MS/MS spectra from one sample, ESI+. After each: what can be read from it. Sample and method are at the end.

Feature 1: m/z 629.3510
[116.0708, 65] [C5H10NO2+];
[197.1286, 75] [C10H17N2O2+];
[210.0765, 148] [C10H12NO4+];
[241.1181, 99] [C11H17N2O4+];
[245.1866, 55] [C12H25N2O3+];
[298.1410, 224] [C13H20N3O5+];
[313.1878, 124] [C14H25N4O4+];
[323.1729, 342];
[341.1830, 89] [C15H25N4O5+];
[357.1780, 140] [C15H25N4O6+];
[367.1621, 1000] [C16H23N4O6+];
[368.1649, 108];
[385.1727, 207] [C16H25N4O7+];
[408.2614, 123] [C20H34N5O4+]
What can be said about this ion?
Tentative composition C28H49N6O10+. Elutes at 3.8 min.

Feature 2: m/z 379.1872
[118.0863, 59] [C5H12NO2+];
[120.0809, 989];
[121.0843, 49];
[130.0651, 57] [C9H8N+];
[166.0865, 235] [C9H12NO2+];
[168.1021, 889] [C9H14NO2+];
[186.1127, 456] [C9H16NO3+];
[214.1076, 948] [C10H16NO4+];
[216.1023, 1000] [C13H14NO2+];
[217.1060, 67];
[234.1128, 234] [C13H16NO3+];
[244.0972, 385] [C14H14NO3+];
[262.1078, 832] [C14H16NO4+];
[263.1111, 56]
Which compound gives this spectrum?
Likely formula C19H26N2O6 ([M+H]+, ion C19H27N2O6+). Class: Carboxylic acids and derivatives. Elutes at 3.8 min.

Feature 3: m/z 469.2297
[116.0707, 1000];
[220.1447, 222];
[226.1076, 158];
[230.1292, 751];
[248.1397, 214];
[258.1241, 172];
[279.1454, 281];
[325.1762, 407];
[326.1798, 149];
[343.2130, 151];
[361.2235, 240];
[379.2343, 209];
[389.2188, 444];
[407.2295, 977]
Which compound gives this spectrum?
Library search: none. Ranked ion formulas (unconfirmed): C21H33N4O8+ (score 0.65, explains 93%). Top candidate: [M+H]+ of C21H32N4O8. Under C21H33N4O8+: assigned ions: 407.2295 C20H31N4O5+, 379.2343 C19H31N4O4+, 325.1762 C16H25N2O5+, 279.1454 C13H19N4O3+, 258.1241 C14H16N3O2+, 248.1397 C13H18N3O2+, 230.1292 C13H16N3O+, 226.1076 C11H16NO4+, 220.1447 C12H18N3O+, 116.0707 C5H10NO2+. Elutes at 4.0 min.

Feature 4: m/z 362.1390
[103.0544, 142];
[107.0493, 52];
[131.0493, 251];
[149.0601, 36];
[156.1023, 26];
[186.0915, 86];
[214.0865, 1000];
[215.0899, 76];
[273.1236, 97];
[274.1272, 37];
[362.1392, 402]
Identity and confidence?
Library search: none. Formula: undetermined. Fragments with one fitting formula: 107.0493 C7H7O+, 103.0544 C8H7+. Elutes at 4.0 min.

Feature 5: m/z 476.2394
[120.0809, 79];
[138.0915, 37];
[166.0865, 42] [C9H12NO2+];
[168.1022, 70] [C9H14NO2+];
[184.0971, 42] [C9H14NO3+];
[212.0920, 162] [C10H14NO4+];
[214.1077, 87] [C10H16NO4+];
[262.1078, 62] [C14H16NO4+];
[263.1394, 130] [C14H19N2O3+];
[359.1607, 1000] [C19H23N2O5+];
[360.1640, 139]
Which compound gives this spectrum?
Tentative composition C24H34N3O7+. This ion alone may not settle the call. Elutes at 4.0 min.

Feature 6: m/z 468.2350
[116.0707, 1000] [C5H10NO2+];
[117.0740, 35];
[166.0867, 24];
[210.0765, 77] [C10H12NO4+];
[211.0799, 39];
[212.0919, 39];
[226.1077, 168] [C11H16NO4+];
[229.1550, 27];
[280.1550, 27];
[309.1450, 22];
[323.1608, 38];
[325.1764, 429] [C16H25N2O5+];
[326.1797, 46];
[326.2076, 23]
Annotation?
Likely formula C22H33N3O8 ([M+H]+, ion C22H34N3O8+). Elutes at 4.0 min.

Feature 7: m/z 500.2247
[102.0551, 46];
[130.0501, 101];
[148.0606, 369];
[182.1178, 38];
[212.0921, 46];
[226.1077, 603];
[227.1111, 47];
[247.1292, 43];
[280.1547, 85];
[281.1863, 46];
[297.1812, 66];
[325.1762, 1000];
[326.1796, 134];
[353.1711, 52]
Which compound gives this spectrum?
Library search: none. Ranked ion formulas (unconfirmed): C22H34N3O10+ (score 0.27, explains 94%). Fragments with one fitting formula: 148.0606 C5H10NO4+, 130.0501 C5H8NO3+. Elutes at 3.8 min.

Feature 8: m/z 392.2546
[120.0809, 683];
[121.0842, 34];
[132.1021, 25];
[149.0235, 31];
[233.1652, 1000] [C14H21N2O+];
[234.0764, 52] [C12H12NO4+];
[234.1688, 76];
[237.1210, 32];
[245.1863, 104] [C12H25N2O3+];
[261.1601, 126] [C15H21N2O2+]
What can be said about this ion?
Tentatively Phe-Leu-Leu, CC(C)CC(NC(=O)C(CC(C)C)NC(=O)C(N)Cc1ccccc1)C(=O)O or a related isomer (C21H33N3O4, [M+H]+). Class: Polypeptides. Elutes at 4.0 min.
Chance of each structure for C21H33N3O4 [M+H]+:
  0.34 Phe-Leu-Leu, CC(C)CC(NC(=O)C(CC(C)C)NC(=O)C(N)Cc1ccccc1)C(=O)O
  0.14 Phe-Leu-Ile, CCC(C)C(NC(=O)C(CC(C)C)NC(=O)C(N)Cc1ccccc1)C(=O)O
  0.08 Phe-Ile-Leu, CCC(C)C(NC(=O)C(N)Cc1ccccc1)C(=O)NC(CC(C)C)C(=O)O
  0.05 Phe-Ile-Ile, CCC(C)C(NC(=O)C(NC(=O)C(N)Cc1ccccc1)C(C)CC)C(=O)O
  0.39 something else

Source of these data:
Organism or sample type: Streptomyces sp. BK674
Acquired on: Q Exactive
Method: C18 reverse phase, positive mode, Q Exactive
Medium: R2A
Strain: Streptomyces sp. BK674
Material: culture supernatant
Extract: methanol-water (1:1)
Project: Populus trees 153 microbial isolates
